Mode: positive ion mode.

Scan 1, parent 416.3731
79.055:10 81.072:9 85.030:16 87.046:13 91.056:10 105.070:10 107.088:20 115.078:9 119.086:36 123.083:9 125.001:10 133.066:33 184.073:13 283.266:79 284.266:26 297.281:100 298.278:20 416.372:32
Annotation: Tentative composition C24H50NO4+. (p = 0.68). RT 3.2 min.
Possible structures for C24H46O4 [M+NH4]+ (probability): 10% Dilauroyl peroxide, CCCCCCCCCCCC(=O)OOC(=O)CCCCCCCCCCC; 90% not listed

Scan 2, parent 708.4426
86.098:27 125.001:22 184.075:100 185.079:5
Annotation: Tentative composition C35H67NO11P+. RT 3.2 min.

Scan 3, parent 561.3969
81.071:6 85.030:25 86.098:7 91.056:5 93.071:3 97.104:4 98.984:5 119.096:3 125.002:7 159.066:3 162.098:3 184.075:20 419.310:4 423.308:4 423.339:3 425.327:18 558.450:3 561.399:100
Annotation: Low-mass fragments fit 93.071 C7H9+, 91.056 C7H7+, 86.098 C5H12N+, 85.030 C4H5O2+, 81.071 C6H9+. RT 3.4 min.

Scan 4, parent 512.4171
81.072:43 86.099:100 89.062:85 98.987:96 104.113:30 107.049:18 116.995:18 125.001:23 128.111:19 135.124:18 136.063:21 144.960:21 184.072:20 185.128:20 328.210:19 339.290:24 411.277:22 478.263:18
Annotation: Unassigned. RT 3.4 min.

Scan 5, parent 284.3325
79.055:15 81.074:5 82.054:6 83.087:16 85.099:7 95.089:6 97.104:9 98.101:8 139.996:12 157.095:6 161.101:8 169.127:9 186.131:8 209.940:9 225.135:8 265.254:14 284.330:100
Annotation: Tentative composition C19H42N+. Possibly formed in the source. RT 3.4 min.

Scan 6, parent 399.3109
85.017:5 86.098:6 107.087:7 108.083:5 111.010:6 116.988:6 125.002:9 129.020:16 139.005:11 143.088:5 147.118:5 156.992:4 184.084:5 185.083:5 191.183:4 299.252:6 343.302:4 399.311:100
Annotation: Low-mass fragments fit 147.118 C11H15+, 107.087 C8H11+, 86.098 C5H12N+. RT 3.6 min.

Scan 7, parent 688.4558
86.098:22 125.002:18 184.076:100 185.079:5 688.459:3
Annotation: Tentative composition C36H67NO9P+. Class: Glycerophospholipids. (p = 0.88). RT 3.7 min.

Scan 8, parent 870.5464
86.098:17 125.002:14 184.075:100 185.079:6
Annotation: Tentative composition C46H81NO12P+. Class: Glycerophospholipids. (p = 0.76). RT 3.8 min.
Possible structures (probability): 15% CCCCCC(O)C=CC1C(=O)CC(O)C1CCCCCCC(=O)OC(COC(=O)CCCCCCCCc1oc(CCC)c(C)c1C)COP(=O)(O)OCC[N+](C)(C)C as [M+H]+; 8% CCCCCC(O)C=CC1C(=O)CC(O)C1CCCCCCC(=O)OCC(COP(=O)(O)OCC[N+](C)(C)C)OC(=O)CCCCCCCCc1oc(CCC)c(C)c1C as [M+H]+; 3% CCC=CCC(C=CC1C2CC(OO2)C1CC=CCCCC(=O)OC(COC(=O)CCCCCCCC=CCCCCCCCC)COP(=O)([O-])OCC[N+](C)(C)C)OO as [M+H]+; 74% not listed

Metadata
Organism or sample type: Mus musculus
Acquired on: maXis
This injection: health: acute Trypanosoma cruzi infection (Chagas disease); material: heart tissue
Data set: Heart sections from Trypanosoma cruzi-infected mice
